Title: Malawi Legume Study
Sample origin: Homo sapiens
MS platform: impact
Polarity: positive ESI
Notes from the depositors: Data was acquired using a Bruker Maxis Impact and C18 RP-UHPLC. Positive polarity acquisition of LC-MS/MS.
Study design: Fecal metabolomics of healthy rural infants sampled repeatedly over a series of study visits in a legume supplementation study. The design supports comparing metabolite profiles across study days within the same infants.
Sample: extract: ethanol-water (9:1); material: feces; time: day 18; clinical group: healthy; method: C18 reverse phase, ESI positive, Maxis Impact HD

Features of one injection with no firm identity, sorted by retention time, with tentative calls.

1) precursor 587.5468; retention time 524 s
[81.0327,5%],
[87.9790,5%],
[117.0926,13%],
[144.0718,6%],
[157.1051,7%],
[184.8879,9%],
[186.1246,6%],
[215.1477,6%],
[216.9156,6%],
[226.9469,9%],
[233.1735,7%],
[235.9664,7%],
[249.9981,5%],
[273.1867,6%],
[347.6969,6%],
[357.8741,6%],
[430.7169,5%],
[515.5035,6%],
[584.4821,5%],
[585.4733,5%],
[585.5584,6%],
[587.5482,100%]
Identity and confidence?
Tentative composition C36H72N2NaO2+. Another ion of the same compound would help confirm this.

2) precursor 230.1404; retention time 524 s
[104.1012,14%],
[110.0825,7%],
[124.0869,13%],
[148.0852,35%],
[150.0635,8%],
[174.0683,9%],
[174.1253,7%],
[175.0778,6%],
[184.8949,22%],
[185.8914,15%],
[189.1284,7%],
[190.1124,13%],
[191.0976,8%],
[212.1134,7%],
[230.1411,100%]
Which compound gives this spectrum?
Tentative composition C12H16N5+. Another ion of the same compound would help confirm this.

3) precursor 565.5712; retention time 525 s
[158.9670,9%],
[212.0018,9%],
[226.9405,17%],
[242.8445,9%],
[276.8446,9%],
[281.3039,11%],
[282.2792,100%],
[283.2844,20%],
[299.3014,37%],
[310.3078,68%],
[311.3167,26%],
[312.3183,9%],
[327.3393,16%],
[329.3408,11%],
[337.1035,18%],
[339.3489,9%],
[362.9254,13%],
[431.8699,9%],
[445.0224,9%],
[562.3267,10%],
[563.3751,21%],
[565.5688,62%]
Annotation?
Composition C36H73N2O2+; not identified further. This scan alone may not settle the call.

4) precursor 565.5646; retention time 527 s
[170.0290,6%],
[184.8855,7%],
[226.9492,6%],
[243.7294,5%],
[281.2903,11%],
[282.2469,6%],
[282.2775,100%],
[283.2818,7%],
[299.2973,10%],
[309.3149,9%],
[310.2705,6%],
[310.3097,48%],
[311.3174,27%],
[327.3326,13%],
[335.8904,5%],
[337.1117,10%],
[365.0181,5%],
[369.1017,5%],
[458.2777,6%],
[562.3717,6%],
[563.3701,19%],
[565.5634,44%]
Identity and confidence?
[M+H]+ of C36H72N2O2; a weak lead is N-[2-(hexadecanoylamino)ethyl]octadecanamide, CCCCCCCCCCCCCCCCCC(=O)NCCNC(=O)CCCCCCCCCCCCCCC or something close to it. This scan alone may not settle the call. Confidence 0.68.
Ranked candidates for C36H72N2O2 [M+H]+: N-[2-(hexadecanoylamino)ethyl]octadecanamide, CCCCCCCCCCCCCCCCCC(=O)NCCNC(=O)CCCCCCCCCCCCCCC 0.68 | other 0.32

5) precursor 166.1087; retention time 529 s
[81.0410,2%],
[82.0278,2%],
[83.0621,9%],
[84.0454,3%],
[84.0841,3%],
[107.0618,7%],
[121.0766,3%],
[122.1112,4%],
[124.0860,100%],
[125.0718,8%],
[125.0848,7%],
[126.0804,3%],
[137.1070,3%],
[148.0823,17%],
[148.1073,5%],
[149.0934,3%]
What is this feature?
Tentative composition C7H12N5+. Another ion of the same compound would help confirm this. Confidence 0.82.

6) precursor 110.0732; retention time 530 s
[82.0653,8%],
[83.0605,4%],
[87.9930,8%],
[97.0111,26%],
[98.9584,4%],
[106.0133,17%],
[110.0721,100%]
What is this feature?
Fragments with one fitting formula: 83.0605 C4H7N2+, 82.0653 C5H8N+.

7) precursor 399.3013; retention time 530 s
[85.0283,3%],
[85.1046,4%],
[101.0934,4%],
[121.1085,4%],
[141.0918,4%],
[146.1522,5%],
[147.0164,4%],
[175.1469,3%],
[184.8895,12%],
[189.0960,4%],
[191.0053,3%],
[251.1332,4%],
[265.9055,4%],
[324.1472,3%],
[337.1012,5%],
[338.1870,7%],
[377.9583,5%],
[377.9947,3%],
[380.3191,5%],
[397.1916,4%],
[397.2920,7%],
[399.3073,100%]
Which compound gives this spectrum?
Fragments with one fitting formula: 141.0918 C8H13O2+, 85.0283 C4H5O2+.

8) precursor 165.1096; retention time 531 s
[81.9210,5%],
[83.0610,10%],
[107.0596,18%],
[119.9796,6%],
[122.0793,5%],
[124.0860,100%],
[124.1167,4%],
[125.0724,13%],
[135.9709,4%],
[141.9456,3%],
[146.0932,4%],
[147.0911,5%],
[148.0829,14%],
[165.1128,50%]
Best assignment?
Losses from the precursor: NH3 to 148.0829.

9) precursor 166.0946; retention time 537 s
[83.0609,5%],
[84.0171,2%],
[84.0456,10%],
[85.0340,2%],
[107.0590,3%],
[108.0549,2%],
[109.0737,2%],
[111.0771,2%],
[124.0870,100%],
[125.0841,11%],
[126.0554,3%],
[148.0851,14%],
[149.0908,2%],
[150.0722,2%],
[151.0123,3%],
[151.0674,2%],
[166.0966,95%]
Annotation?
Losses from the precursor: H2O to 148.0851. Fragments with one fitting formula: 84.0456 C4H6NO+, 83.0609 C4H7N2+. Candidate ion formulas, none certain: C6H13N3NaO+ (69% of fragment height).

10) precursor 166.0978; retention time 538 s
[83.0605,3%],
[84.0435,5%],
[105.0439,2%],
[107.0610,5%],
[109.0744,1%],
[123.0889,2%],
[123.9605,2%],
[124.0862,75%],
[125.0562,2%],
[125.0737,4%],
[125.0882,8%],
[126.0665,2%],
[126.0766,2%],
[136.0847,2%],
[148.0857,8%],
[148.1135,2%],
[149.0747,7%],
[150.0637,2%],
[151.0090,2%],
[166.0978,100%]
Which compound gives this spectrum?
Losses from the precursor: C2H2O to 124.0862. Main product ions: 148.0857 C8H10N3+, 124.0862 C6H10N3+, 107.0610 C6H7N2+, 84.0435 C4H6NO+, 83.0605 C4H7N2+. C8H12N3O+; most likely C8H11N3O as [M+H]+. No structure assigned. Confidence 0.80.
Ranked candidates for C8H11N3O [M+H]+: N-(2,4-diaminophenyl)acetamide, CC(=O)Nc1ccc(N)cc1N 0.06 | CC(=O)Nc1ccc(C)c(N)n1 (in silico) 0.05 | CC(=O)Nc1nc(N)ccc1C (in silico) 0.04 | CC(=O)Nc1cc(C)cc(N)n1 (in silico) 0.04 | other 0.81

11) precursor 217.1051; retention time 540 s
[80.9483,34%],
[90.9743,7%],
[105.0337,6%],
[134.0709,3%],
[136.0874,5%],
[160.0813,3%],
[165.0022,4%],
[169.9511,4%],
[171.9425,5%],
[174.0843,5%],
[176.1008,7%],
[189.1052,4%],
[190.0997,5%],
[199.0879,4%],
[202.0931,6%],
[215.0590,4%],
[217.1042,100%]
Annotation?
Reads as inorganic or metal-containing ion. This scan alone may not settle the call. Confidence 0.78.

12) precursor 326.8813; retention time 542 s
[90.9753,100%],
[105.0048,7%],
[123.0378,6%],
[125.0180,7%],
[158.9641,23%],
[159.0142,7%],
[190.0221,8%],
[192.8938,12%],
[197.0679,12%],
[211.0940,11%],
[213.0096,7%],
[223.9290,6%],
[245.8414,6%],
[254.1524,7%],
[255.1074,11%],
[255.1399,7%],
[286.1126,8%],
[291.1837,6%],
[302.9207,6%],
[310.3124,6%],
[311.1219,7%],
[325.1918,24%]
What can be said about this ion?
Reads as inorganic or metal-containing ion. This scan alone may not settle the call. Confidence 0.55.

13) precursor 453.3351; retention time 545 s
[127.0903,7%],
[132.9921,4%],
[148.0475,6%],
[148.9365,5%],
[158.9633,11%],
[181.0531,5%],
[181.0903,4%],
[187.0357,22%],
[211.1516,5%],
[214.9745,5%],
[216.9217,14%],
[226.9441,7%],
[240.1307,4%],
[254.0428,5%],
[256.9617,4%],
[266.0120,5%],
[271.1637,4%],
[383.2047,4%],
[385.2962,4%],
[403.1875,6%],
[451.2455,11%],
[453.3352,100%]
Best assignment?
Tentative composition C30H45O3+. This scan alone may not settle the call.

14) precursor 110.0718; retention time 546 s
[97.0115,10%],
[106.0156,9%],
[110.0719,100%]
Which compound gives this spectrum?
Composition C5H8N3+; not identified further. This scan alone may not settle the call.

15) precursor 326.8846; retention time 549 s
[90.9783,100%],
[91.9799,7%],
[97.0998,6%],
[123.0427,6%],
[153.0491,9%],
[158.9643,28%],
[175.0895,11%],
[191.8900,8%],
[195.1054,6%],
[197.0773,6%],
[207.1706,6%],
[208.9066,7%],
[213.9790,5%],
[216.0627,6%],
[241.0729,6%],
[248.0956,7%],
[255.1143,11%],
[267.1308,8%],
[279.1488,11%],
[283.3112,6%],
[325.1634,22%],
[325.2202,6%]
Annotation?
Reads as inorganic or metal-containing ion. This scan alone may not settle the call. Confidence 0.68.

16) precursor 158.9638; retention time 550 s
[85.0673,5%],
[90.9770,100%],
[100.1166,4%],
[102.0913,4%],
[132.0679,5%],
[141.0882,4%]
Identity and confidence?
Reads as inorganic or metal-containing ion. Confidence 0.80.

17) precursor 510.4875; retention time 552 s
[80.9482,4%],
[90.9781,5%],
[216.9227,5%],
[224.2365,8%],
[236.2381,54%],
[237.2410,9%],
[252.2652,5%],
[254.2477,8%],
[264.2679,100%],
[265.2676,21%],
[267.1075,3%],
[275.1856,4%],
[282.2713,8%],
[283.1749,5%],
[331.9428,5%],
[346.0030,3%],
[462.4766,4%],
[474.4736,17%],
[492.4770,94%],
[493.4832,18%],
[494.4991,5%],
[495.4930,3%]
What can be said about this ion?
Losses from the precursor: H2O to 492.4770. Assigned ions: 492.4770 C32H62NO2+, 264.2679 C18H34N+. A weak lead: Cer 32:1;O2, C32H63NO3, [M+H]+. Confidence 0.55.

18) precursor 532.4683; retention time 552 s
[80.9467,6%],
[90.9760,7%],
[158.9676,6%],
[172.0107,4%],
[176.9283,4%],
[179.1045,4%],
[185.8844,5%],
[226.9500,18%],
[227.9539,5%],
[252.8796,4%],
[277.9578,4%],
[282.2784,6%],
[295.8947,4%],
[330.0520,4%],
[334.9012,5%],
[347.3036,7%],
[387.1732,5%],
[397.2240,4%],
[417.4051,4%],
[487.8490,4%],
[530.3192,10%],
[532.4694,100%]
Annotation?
Composition C32H63NNaO3+; not identified further. Another ion of the same compound would help confirm this.

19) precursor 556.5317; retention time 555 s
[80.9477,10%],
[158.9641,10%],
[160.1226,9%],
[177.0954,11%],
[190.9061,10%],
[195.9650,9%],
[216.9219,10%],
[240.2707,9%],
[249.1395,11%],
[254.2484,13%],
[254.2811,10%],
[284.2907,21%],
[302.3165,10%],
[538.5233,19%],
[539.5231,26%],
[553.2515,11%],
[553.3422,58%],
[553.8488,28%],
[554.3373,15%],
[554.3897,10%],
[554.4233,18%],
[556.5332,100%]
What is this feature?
Losses from the precursor: H2O to 538.5233. Fragment formulas: 538.5233 C34H68NO3+, 254.2484 C16H32NO+, 240.2707 C16H34N+. Tentative composition C34H70NO4+. Much of the strong signal is not assigned to this ion.

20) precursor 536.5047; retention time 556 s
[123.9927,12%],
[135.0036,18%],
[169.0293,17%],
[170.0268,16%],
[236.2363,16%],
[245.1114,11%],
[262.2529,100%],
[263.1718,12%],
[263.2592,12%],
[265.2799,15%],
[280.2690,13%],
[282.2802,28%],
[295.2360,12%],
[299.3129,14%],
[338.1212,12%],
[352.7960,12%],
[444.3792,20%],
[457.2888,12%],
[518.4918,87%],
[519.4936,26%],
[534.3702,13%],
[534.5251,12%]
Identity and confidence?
Losses from the precursor: H2O to 518.4918. Peaks explained: 518.4918 C34H64NO2+, 282.2802 C18H36NO+, 262.2529 C18H32N+, 236.2363 C16H30N+. C34H66NO3+; most likely C34H65NO3 as [M+H]+. No structure assigned.

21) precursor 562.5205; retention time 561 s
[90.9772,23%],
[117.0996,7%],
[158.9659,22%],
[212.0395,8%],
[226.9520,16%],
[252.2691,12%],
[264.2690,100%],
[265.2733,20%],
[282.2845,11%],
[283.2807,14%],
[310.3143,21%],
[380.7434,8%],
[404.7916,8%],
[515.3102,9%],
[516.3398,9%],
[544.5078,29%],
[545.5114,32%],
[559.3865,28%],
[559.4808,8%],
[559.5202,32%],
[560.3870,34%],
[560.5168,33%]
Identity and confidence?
Losses from the precursor: H2O to 544.5078. Fragments: 544.5078 C36H66NO2+, 264.2690 C18H34N+, 252.2691 C17H34N+. C36H68NO3+; most likely C36H67NO3 as [M+H]+. No structure assigned.

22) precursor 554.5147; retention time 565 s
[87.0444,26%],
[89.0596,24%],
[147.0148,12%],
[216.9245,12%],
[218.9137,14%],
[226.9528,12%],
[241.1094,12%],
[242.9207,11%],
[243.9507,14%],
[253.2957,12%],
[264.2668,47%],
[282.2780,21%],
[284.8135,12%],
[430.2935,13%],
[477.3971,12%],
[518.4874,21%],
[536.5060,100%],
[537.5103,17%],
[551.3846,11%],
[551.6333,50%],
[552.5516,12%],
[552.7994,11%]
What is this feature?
Losses from the precursor: H2O to 536.5060. Peaks explained: 536.5060 C34H66NO3+, 282.2780 C18H36NO+, 264.2668 C18H34N+, 87.0444 C4H7O2+. Probably Cer 34:1;O3, C34H67NO4, as [M+H]+.
